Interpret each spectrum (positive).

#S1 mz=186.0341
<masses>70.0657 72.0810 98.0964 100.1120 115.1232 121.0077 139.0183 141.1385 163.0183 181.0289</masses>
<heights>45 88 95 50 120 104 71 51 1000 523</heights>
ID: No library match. Formula: undetermined. RT 454 s.

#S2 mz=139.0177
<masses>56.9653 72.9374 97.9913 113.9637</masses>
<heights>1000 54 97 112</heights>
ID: Reads as inorganic or metal-containing ion. Confidence 0.80. RT 896 s.

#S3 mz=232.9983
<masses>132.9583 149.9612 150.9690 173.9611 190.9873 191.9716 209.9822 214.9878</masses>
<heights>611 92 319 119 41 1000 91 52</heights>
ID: Reads as inorganic or metal-containing ion. Confidence 0.80. RT 901 s.

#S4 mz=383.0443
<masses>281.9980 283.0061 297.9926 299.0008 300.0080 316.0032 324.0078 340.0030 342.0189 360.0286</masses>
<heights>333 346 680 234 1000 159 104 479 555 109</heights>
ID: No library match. Ranked ion formulas (unconfirmed): C17H11N4O5S+, score 0.63; C11H12N4NaO10+, score 0.17. The first would be C17H10N4O5S as [M+H]+. RT 403 s.

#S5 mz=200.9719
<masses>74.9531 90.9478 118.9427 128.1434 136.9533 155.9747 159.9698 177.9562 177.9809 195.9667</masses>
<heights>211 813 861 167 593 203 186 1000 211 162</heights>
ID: Reads as inorganic or metal-containing ion. Confidence 0.80. RT 316 s.

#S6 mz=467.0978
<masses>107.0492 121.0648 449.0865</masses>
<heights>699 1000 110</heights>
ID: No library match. Formula: undetermined. Precursor loses H2O to 449.0865. RT 585 s.

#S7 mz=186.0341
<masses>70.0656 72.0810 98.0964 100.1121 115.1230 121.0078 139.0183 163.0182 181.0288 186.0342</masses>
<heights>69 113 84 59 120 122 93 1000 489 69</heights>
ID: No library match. Formula: undetermined. RT 515 s.

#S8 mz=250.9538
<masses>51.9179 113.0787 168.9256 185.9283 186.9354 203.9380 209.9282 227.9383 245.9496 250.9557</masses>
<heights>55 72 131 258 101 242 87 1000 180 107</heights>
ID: Reads as inorganic or metal-containing ion. Confidence 0.80. RT 476 s.

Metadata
Organism or sample type: Eubacterium ramulus
Instrument: Q Exactive
Sample metadata: extract: methanol-water 1:1; time: 120 h; medium: PBS 1x enriched with chemical compounds; method: reverse phase C18, positive mode, Q Exactive; material: bacterial culture; setting: anaerobic
Title: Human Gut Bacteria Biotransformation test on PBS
